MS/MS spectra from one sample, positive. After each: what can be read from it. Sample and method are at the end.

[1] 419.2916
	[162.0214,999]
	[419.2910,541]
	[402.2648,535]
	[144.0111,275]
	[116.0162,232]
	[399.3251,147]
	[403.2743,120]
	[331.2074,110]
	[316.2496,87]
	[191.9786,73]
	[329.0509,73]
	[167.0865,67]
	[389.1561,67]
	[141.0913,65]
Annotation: Neutral losses: NH3 to 402.2648. Low-mass fragments fit 141.0913 C8H13O2+. Retention 6.6 min.

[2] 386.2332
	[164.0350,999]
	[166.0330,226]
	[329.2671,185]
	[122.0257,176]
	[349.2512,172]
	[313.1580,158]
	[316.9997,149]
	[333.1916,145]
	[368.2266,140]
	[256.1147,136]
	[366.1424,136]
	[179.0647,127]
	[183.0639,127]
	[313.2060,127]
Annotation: No confident match or formula. Retention 6.2 min.

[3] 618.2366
	[520.2668,999] (C26H43NNaO6S+ (H2O4S lost))
	[502.2633,361]
	[503.2602,355]
	[616.3118,342]
	[148.0061,309] (C4H6NO3S+)
	[615.5179,289]
	[280.2309,243]
	[285.9575,243]
	[245.1591,237]
	[592.3255,237]
	[279.0052,230]
	[538.2734,230]
	[271.0417,223]
	[462.1793,223]
Annotation: Best ion formula, uncertain: C26H45NNaO10S2+. Estimated probability 0.61. Retention 9.0 min.

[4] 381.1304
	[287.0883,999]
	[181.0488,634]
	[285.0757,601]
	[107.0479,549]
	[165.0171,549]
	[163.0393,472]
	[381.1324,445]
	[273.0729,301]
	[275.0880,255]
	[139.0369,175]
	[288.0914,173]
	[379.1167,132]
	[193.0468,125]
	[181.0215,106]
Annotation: Ranked ion formulas (unconfirmed): C14H25N2O8S+ (score 0.10, explains 84%). Retention 5.9 min.

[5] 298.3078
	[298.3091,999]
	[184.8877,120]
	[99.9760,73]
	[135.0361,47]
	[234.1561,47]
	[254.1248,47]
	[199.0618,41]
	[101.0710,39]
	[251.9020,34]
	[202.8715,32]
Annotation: Best ion formula, uncertain: C19H40NO+. A better scan would help confirm this. Retention 11.8 min.

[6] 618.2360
	[520.2714,999] (C26H43NNaO6S+ (H2O4S lost))
	[484.2425,426]
	[521.2747,317]
	[502.2545,302]
	[395.2556,215]
	[148.0029,200]
	[321.2610,181]
	[538.2750,170] (C26H45NNaO7S+ (SO3 lost))
	[181.0463,162] (C7H10NaO4+)
	[202.0812,155] (C10H13NNaO2+)
	[319.1701,151]
	[552.6940,140]
	[117.0933,128]
	[292.9490,128]
Annotation: Best ion formula, uncertain: C26H45NNaO10S2+. Class: Steroids and steroid derivatives. Estimated probability 0.75. Retention 6.1 min.

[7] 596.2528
	[480.2755,999]
	[498.2880,862] (C26H44NO6S+ (H2O4S lost))
	[462.2635,747]
	[463.2783,721]
	[337.2521,444]
	[481.2869,423]
	[126.0202,410] (C2H8NO3S+)
	[463.2222,256]
	[594.2688,230]
	[516.2958,171] (C26H46NO7S+ (SO3 lost))
	[496.2542,166]
	[107.0948,162]
	[178.9409,162]
	[319.2399,162] (C24H31+)
Annotation: Best ion formula, uncertain: C26H46NO10S2+. Class: Steroids and steroid derivatives. Estimated probability 0.83. Retention 8.7 min.
Structure candidates for C26H45NO10S2 [M+H]+, most likely first: 6% 3-Sulfocholyltaurine, CC(CCC(=O)NCCS(=O)(=O)O)C1CCC2C3C(O)CC4CC(OS(=O)(=O)O)CCC4(C)C3CC(O)C12C; 3% CC(CCC(=O)NCCS(=O)(=O)O)C1CCC2C3C(OS(=O)(=O)O)CC4CC(O)CCC4(C)C3CC(O)C12C; 3% CC(CCC(=O)NCCS(=O)(=O)O)C1CCC2C3C(OS(=O)(=O)O)C(O)C4CC(O)CCC4(C)C3CCC12C; 88% none of these

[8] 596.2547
	[462.2671,999]
	[480.2804,600]
	[337.2497,574] (C24H33O+)
	[498.2811,486]
	[319.2399,302] (C24H31+)
	[126.0208,272] (C2H8NO3S+)
	[209.1274,199]
	[208.0622,182] (C7H14NO4S+)
	[199.1364,173]
	[213.1642,164] (C16H21+)
	[413.1190,158]
	[594.3783,152]
	[463.2625,149]
	[160.1199,138]
Annotation: Tentatively 3-Sulfocholyltaurine, CC(CCC(=O)NCCS(=O)(=O)O)C1CCC2C3C(O)CC4CC(OS(=O)(=O)O)CCC4(C)C3CC(O)C12C or a related isomer (C26H45NO10S2, [M+H]+). Class: Steroids and steroid derivatives. Estimated probability 0.51. Retention 8.2 min.
Structure candidates for C26H45NO10S2 [M+H]+, most likely first: 21% 3-Sulfocholyltaurine, CC(CCC(=O)NCCS(=O)(=O)O)C1CCC2C3C(O)CC4CC(OS(=O)(=O)O)CCC4(C)C3CC(O)C12C; 6% CC(CCC(=O)NCCS(=O)(=O)O)C1CCC2C3C(OS(=O)(=O)O)CC4CC(O)CCC4(C)C3CC(O)C12C; 73% none of these

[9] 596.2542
	[480.2770,999]
	[462.2600,642]
	[498.2938,492]
	[337.2513,439] (C24H33O+)
	[338.2545,362] (C16H36NO6+)
	[498.2261,261]
	[209.1317,241] (C16H17+)
	[218.1065,241]
	[594.2868,203]
	[469.3842,193]
	[310.2346,188] (C18H32NO3+)
	[463.2722,188] (C23H43O7S+)
	[437.9579,183]
	[259.0800,179]
Annotation: Best ion formula, uncertain: C26H46NO10S2+. Class: Steroids and steroid derivatives. Estimated probability 0.86. Retention 9.4 min.

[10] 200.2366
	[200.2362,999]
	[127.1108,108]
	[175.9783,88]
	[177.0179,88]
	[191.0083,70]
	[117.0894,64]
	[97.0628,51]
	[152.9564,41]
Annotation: Best ion formula, uncertain: C13H30N+. Retention 6.0 min.

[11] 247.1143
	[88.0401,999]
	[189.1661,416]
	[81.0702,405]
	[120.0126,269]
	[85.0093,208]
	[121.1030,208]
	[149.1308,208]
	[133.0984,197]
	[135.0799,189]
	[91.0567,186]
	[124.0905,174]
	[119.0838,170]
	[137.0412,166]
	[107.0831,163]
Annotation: Low-mass fragments fit 81.0702 C6H9+. Retention 4.6 min.

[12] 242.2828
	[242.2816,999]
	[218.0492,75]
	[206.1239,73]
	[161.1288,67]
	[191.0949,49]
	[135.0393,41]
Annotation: Best ion formula, uncertain: C16H36N+. Retention 7.2 min.

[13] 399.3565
	[296.2937,999] (C19H38NO+)
	[297.2951,164]
	[397.3115,106]
	[228.9782,68]
	[399.3584,68] (C23H47N2O3+ precursor)
	[333.1076,51]
	[397.2085,48]
	[352.1226,42]
	[376.1549,41]
Annotation: C23H47N2O3+; most likely C23H46N2O3 as [M+H]+. No structure assigned. Class: Carboxylic acids and derivatives. Estimated probability 0.86. Retention 7.4 min.
Structure candidates for C23H46N2O3 [M+H]+, most likely first: 47% pendecamaine, CCCCCCCCCCCCCCCC(=O)NCCC[N+](C)(C)CC(=O)[O-]; 53% none of these

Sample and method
Organism: Mus musculus
MS platform: maXis
Preparation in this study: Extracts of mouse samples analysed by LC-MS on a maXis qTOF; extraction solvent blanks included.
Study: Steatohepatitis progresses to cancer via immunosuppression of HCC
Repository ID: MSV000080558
